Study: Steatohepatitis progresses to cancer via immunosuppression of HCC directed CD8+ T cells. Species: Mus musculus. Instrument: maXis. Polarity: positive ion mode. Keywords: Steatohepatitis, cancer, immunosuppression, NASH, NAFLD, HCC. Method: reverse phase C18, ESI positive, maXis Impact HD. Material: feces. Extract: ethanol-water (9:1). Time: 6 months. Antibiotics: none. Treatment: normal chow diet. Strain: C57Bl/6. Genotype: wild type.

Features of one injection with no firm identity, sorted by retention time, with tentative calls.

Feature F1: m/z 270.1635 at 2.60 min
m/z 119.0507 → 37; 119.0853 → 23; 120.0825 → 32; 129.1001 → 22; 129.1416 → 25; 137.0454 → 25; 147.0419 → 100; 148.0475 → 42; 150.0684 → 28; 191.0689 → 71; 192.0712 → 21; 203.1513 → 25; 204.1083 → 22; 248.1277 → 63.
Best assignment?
By mass alone: 119.0853 C9H11+. Formula: undetermined. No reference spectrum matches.

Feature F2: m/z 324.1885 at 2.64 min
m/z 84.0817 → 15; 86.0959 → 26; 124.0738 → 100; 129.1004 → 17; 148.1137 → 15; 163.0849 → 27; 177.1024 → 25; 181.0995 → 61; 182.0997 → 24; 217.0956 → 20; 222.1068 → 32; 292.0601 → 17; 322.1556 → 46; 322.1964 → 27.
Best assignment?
Tentative composition C14H27N3NaO4+. Another ion of the same compound would help confirm this.

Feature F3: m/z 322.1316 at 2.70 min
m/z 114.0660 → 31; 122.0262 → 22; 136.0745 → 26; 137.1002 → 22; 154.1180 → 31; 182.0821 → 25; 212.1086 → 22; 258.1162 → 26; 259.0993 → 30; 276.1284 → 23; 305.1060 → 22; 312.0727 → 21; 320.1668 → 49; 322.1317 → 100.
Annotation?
Neutral losses: NH3 to 305.1060, CH2O2 + H2O to 258.1162. Formula: undetermined. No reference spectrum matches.

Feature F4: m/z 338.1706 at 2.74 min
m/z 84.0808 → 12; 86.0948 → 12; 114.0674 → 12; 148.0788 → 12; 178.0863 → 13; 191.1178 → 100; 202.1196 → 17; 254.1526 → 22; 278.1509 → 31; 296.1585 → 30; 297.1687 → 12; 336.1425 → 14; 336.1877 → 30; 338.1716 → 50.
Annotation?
Neutral losses: C2H4O2 to 278.1509. Tentative composition C16H24N3O5+. This spectrum alone may not be enough to confirm it.

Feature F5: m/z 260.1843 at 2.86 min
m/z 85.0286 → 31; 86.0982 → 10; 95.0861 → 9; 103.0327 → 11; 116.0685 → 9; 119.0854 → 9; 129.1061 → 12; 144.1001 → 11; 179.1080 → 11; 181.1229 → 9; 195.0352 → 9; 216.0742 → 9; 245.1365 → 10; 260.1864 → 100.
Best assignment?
Tentative composition C13H26NO4+. This spectrum alone may not be enough to confirm it.

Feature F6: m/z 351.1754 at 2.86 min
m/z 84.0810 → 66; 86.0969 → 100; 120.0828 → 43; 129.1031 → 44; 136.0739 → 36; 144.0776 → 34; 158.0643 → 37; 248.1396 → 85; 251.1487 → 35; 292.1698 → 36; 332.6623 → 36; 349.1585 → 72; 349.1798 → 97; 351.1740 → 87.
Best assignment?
Tentative composition C14H27N2O8+. This spectrum alone may not be enough to confirm it.

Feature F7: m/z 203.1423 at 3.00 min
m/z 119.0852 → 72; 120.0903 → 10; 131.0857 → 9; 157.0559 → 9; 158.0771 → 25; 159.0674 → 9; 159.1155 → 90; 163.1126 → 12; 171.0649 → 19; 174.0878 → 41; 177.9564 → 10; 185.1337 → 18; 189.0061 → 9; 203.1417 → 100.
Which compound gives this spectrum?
Tentative composition C14H19O+. A better scan would help confirm this.

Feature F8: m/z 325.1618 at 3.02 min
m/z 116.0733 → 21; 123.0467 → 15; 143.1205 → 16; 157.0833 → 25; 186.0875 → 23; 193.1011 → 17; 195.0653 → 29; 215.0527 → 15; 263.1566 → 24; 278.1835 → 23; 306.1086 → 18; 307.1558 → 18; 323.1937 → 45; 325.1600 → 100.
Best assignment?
Tentative composition C15H26NaO6+. Another ion of the same compound would help confirm this. Much of the strong signal is not assigned to this ion.

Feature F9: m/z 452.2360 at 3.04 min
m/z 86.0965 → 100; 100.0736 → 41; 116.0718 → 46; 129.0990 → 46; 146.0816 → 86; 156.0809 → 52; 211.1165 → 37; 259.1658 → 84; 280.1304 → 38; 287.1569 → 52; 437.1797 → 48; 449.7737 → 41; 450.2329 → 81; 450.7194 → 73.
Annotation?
By mass alone: 156.0809 C11H10N+, 146.0816 C6H12NO3+, 86.0965 C5H12N+. Possible markers: 86.0965 (leucine or isoleucine immonium). Formula: undetermined. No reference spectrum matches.

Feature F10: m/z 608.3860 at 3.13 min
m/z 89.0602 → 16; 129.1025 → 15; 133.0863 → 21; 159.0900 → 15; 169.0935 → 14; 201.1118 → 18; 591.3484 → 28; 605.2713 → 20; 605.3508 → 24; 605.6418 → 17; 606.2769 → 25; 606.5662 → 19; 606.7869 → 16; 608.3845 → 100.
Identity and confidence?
Tentative composition C26H58NO14+. A better scan would help confirm this.

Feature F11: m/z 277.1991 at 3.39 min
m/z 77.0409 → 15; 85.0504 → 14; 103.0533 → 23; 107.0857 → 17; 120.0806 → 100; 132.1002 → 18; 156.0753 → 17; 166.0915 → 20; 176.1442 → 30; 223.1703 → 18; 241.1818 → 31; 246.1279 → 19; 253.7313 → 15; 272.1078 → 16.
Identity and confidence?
By mass alone: 107.0857 C8H11+, 103.0533 C8H7+. Formula: undetermined. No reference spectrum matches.

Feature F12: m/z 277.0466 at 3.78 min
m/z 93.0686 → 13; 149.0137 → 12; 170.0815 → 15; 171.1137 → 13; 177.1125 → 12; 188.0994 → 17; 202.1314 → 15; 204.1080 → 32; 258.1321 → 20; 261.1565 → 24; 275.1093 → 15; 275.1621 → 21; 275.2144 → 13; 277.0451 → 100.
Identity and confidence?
Tentative composition C15H10NaO4+. Another ion of the same compound would help confirm this. Much of the strong signal is not assigned to this ion.

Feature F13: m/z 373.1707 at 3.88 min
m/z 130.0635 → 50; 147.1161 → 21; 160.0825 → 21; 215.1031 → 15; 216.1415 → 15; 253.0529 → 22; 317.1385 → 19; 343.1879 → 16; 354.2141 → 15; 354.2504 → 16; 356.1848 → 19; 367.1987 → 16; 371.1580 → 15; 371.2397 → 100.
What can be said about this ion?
Tentative composition C18H26N2NaO5+. Another ion of the same compound would help confirm this.

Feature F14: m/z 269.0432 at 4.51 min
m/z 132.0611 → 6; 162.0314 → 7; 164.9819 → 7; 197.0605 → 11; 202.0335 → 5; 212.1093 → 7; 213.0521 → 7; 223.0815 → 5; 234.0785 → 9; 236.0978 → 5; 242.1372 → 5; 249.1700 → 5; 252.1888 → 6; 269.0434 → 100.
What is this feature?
Tentative composition C15H9O5+.

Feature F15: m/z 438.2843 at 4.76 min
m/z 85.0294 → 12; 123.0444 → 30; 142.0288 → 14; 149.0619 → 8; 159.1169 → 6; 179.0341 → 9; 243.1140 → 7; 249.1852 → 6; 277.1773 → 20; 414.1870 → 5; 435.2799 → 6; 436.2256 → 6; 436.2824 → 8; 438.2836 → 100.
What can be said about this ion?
Peaks explained: 179.0341 C9H7O4+, 159.1169 C12H15+, 123.0444 C7H7O2+. Tentative composition C24H40NO6+.

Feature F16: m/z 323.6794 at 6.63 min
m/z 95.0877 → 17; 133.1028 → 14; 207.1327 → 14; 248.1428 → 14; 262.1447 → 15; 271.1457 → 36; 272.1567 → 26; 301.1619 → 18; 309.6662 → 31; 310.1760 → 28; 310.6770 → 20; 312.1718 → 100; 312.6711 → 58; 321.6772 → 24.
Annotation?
Formula: undetermined. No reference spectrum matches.

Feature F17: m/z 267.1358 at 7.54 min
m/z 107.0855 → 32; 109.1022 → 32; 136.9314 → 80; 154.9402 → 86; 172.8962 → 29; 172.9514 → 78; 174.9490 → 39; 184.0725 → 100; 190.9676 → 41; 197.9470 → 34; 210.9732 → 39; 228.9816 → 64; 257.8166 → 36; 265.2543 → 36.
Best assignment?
By mass alone: 107.0855 C8H11+. Formula: undetermined. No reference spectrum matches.

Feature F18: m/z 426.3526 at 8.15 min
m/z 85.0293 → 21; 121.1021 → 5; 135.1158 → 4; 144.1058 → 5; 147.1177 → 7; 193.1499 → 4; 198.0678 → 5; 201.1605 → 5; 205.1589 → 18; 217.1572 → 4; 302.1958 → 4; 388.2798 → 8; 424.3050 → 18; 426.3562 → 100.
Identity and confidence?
By mass alone: 85.0293 C4H5O2+. Formula: undetermined. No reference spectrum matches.

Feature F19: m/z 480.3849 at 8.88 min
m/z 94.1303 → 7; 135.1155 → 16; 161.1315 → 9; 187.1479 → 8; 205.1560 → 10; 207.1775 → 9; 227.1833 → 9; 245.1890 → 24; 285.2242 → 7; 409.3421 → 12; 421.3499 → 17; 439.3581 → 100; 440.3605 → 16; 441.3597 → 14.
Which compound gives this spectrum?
By mass alone: 161.1315 C12H17+. Formula: undetermined. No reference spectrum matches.

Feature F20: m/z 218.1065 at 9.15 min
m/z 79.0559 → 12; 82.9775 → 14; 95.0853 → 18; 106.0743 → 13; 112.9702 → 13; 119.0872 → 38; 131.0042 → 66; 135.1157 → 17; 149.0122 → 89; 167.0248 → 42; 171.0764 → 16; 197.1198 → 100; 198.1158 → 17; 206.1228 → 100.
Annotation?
By mass alone: 95.0853 C7H11+. Formula: undetermined. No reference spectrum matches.

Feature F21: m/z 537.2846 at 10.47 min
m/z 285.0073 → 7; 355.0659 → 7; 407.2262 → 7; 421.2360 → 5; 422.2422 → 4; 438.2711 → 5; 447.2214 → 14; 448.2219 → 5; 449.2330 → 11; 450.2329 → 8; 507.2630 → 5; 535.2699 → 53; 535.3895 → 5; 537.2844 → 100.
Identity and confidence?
Fragment formulas: 449.2330 C29H29N4O+, 422.2422 C25H32N3O3+, 421.2360 C28H29N4+. Tentative composition C33H37N4O3+.

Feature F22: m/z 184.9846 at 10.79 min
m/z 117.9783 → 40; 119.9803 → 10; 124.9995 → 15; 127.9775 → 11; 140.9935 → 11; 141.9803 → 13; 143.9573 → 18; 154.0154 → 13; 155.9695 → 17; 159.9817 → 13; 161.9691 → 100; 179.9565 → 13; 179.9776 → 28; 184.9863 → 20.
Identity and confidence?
Reads as inorganic or metal-containing ion. A better scan would help confirm this.

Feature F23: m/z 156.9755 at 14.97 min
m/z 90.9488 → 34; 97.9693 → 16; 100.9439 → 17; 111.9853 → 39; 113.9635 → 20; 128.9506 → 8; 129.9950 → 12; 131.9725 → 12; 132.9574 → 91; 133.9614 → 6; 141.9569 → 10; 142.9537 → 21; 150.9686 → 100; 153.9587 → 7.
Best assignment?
Reads as inorganic or metal-containing ion.
